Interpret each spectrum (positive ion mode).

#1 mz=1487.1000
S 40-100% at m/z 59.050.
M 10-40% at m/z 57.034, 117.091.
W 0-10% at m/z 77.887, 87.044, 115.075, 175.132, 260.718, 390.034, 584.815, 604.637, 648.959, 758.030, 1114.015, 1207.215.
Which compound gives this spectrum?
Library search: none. Formula: undetermined. By mass alone: 87.044 C4H7O2+, 59.050 C3H7O+, 57.034 C3H5O+. RT 5.9 min.

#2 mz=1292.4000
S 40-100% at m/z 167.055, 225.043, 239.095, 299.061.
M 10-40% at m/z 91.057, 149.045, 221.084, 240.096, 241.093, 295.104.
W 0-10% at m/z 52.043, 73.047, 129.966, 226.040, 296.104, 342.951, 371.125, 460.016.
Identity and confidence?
Reads as siloxane background ion. (p = 0.95). RT 6.2 min.

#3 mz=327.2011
S 40-100% at m/z 89.060 [C4H9O2+], 133.086 [C6H13O3+].
M 10-40% at m/z 73.029 [C3H5O2+], 262.878, 264.872, 282.884, 283.175 [C12H27O7+ (C2H4O lost)].
W 0-10% at m/z 50.037, 98.984, 148.038, 177.111, 206.888, 208.882, 224.899, 226.895, 303.920.
Annotation?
Tentatively heptaethylene glycol, OCCOCCOCCOCCOCCOCCOCCO (C14H30O8, [M+H]+). Another ion of the same compound would help confirm this. (p = 0.51). RT 8.1 min.

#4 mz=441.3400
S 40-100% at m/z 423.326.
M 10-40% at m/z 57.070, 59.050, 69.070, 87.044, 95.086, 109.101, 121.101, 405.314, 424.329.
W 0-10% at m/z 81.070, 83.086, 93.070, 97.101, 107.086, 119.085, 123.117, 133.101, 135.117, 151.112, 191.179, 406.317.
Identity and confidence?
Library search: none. Formula: undetermined. By mass alone: 151.112 C10H15O+, 121.101 C9H13+, 109.101 C8H13+, 107.086 C8H11+, 97.101 C7H13+, 95.086 C7H11+, 87.044 C4H7O2+, 83.086 C6H11+, 81.070 C6H9+, 69.070 C5H9+, 59.050 C3H7O+, 57.070 C4H9+. RT 5.5 min.

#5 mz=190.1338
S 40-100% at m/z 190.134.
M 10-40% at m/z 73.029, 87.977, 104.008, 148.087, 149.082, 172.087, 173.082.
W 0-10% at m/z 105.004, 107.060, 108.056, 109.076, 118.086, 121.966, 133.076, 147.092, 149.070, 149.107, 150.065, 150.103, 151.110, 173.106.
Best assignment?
Best ion formula, uncertain: C11H16N3+. This spectrum alone may not be enough to confirm it. RT 7.7 min.

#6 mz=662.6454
S 40-100% at m/z 278.284 [C19H36N+].
M 10-40% at m/z 59.050 [C3H7O+], 279.288, 296.294 [C19H38NO+].
W 0-10% at m/z 57.034, 57.070, 67.055, 71.086 [C5H11+], 81.070, 82.065, 85.101, 87.044 [C4H7O2+], 89.060, 95.086, 97.101 [C7H13+], 107.086, 109.101, 117.091, 125.096 [C8H13O+], 133.085, 189.112, 266.284 [C18H36N+].
Annotation?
Probably Cer 43:2;O2, C43H83NO3, as [M+H]+. This scan alone may not settle the call. (p = 0.84). RT 5.6 min.

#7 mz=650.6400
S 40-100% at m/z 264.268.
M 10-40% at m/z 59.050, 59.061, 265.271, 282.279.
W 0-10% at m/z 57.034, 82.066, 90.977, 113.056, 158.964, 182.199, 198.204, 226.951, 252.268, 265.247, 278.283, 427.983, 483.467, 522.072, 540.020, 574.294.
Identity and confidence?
Tentatively the lipid Cer 42:2;O2 (C42H81NO3, [M+H]+). The selected precursor is its M+2 isotope peak. (p = 0.65). RT 7.1 min.

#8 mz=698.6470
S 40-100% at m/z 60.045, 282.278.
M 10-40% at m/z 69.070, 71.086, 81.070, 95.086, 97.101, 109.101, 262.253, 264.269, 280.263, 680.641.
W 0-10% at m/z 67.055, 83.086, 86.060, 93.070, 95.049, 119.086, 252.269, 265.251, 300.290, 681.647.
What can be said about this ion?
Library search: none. Candidate ion formulas, none certain: C46H84NO3+ 0.44. By mass alone: 119.086 C9H11+, 109.101 C8H13+, 97.101 C7H13+, 95.086 C7H11+, 93.070 C7H9+, 86.060 C4H8NO+, 83.086 C6H11+, 81.070 C6H9+, 71.086 C5H11+, 69.070 C5H9+, 67.055 C5H7+, 60.045 C2H6NO+. RT 6.2 min.

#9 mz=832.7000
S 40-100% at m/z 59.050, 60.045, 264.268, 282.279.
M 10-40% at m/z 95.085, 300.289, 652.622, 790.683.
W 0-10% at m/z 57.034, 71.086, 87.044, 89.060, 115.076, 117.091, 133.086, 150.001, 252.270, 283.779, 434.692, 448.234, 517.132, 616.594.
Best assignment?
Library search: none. Formula: undetermined. By mass alone: 115.076 C6H11O2+, 95.085 C7H11+, 89.060 C4H9O2+, 87.044 C4H7O2+, 71.086 C5H11+, 60.045 C2H6NO+, 59.050 C3H7O+, 57.034 C3H5O+. RT 6.1 min.

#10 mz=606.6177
S 40-100% at m/z 266.284 [C18H36N+].
M 10-40% at m/z 267.287, 284.295 [C18H38NO+], 340.357 [C22H46NO+], 588.608 [C40H78NO+ (H2O lost)].
W 0-10% at m/z 55.055 [C4H7+], 57.070, 59.050 [C3H7O+], 69.070 [C5H9+], 71.086 [C5H11+], 81.070, 83.086, 85.101, 87.044 [C4H7O2+], 89.060, 95.086 [C7H11+], 97.101, 109.101, 133.086, 341.361, 589.610, 606.619 [C40H80NO2+ precursor].
Annotation?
Best ion formula, uncertain: C40H80NO2+. This scan alone may not settle the call. (p = 0.87). RT 5.8 min.
Possible structures for C40H79NO2 [M+H]+ (probability): 0.27 N-[(E,2S,3R)-3-hydroxyoctadec-4-en-2-yl]docosanamide, CCCCCCCCCCCCCC=CC(O)C(C)NC(=O)CCCCCCCCCCCCCCCCCCCCC | 0.73 other

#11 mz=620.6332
S 40-100% at m/z 266.284 [C18H36N+].
M 10-40% at m/z 59.050 [C3H7O+], 267.287, 354.373 [C23H48NO+].
W 0-10% at m/z 52.062, 55.055, 58.083, 69.070 [C5H9+], 83.086 [C6H11+], 95.086 [C7H11+], 130.160, 284.293, 355.374, 427.042, 569.129, 620.630 [C41H82NO2+ precursor].
Identity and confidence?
Best ion formula, uncertain: C41H82NO2+. (p = 0.79). RT 7.4 min.

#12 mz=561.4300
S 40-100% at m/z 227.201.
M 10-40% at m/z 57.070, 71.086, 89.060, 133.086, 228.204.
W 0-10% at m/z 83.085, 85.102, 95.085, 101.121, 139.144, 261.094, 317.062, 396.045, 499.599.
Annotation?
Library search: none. Formula: undetermined. By mass alone: 95.085 C7H11+, 89.060 C4H9O2+, 85.102 C6H13+, 83.085 C6H11+, 71.086 C5H11+, 57.070 C4H9+. Often a marker: 89.060 (polyethylene glycol unit); isomers are possible. RT 6.2 min.

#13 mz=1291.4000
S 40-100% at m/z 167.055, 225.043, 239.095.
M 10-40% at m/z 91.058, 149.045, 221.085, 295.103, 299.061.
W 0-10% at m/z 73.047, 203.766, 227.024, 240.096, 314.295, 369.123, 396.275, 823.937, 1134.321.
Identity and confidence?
Reads as siloxane background ion. (p = 0.95). RT 6.4 min.

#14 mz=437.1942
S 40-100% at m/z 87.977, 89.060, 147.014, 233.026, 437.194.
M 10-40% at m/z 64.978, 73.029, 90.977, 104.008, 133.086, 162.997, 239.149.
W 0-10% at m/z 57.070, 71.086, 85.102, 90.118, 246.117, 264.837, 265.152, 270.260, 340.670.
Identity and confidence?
Best ion formula, uncertain: C24H30NaO6+. This scan alone may not settle the call. RT 7.6 min.

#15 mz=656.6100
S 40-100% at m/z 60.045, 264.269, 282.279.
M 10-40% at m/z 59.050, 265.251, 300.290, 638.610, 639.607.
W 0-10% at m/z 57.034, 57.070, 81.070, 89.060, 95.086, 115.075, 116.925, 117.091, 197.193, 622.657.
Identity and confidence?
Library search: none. Candidate ion formulas, none certain: C42H78N3O2+ 0.52. Assuming C42H78N3O2+: fragments: 300.290 C18H38NO2+, 282.279 C18H36NO+, 264.269 C18H34N+, 117.091 C6H13O2+, 115.075 C6H11O2+, 95.086 C7H11+, 81.070 C6H9+, 60.045 C2H6NO+, 59.050 C3H7O+, 57.070 C4H9+, 57.034 C3H5O+. RT 6.9 min.

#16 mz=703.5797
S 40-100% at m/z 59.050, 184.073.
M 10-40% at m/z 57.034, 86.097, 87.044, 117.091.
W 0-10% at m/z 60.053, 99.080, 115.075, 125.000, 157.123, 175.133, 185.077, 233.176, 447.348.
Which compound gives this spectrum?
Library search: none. Formula: undetermined. By mass alone: 157.123 C9H17O2+, 87.044 C4H7O2+, 86.097 C5H12N+, 59.050 C3H7O+, 57.034 C3H5O+. RT 6.1 min.

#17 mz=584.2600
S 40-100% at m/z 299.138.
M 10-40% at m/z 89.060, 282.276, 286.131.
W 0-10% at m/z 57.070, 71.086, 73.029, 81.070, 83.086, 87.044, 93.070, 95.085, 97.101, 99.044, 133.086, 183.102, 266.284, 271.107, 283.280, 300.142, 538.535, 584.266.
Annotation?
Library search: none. Formula: undetermined. By mass alone: 95.085 C7H11+, 89.060 C4H9O2+, 81.070 C6H9+, 71.086 C5H11+, 57.070 C4H9+. Often a marker: 89.060 (polyethylene glycol unit); isomers are possible. RT 5.6 min.

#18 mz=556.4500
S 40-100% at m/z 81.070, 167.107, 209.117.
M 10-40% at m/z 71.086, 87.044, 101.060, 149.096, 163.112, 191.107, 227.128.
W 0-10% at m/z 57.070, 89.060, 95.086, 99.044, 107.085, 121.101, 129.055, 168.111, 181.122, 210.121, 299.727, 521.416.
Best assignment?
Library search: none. Formula: undetermined. By mass alone: 121.101 C9H13+, 95.086 C7H11+, 89.060 C4H9O2+, 87.044 C4H7O2+, 81.070 C6H9+, 71.086 C5H11+, 57.070 C4H9+. RT 6.0 min.

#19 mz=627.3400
S 40-100% at m/z 57.070 [C4H9+], 83.086 [C6H11+], 89.060, 133.086, 270.242.
M 10-40% at m/z 59.050 [C3H7O+], 69.070 [C5H9+], 71.086 [C5H11+], 73.029 [C3H5O2+], 81.070 [C6H9+], 87.044 [C4H7O2+], 93.070 [C7H9+], 95.049 [C6H7O+], 95.085 [C7H11+], 97.101 [C7H13+], 99.044 [C5H7O2+], 109.101 [C8H13+], 118.123, 137.096 [C9H13O+], 183.101 [C10H15O3+], 421.347, 447.346 [C28H47O4+].
Which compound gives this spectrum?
Best ion formula, uncertain: C36H52O7P+. This scan alone may not settle the call. (p = 0.73). RT 5.6 min.

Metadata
Organism or sample type: Homo sapiens
MS platform: Q Exactive
This injection: time: day 5; material: feces; method: C18 reverse phase, positive ESI, Q Exactive; extract: ethanol-water (9:1)
Keywords: SEED, untargeted metabolomics, fecal
Accession: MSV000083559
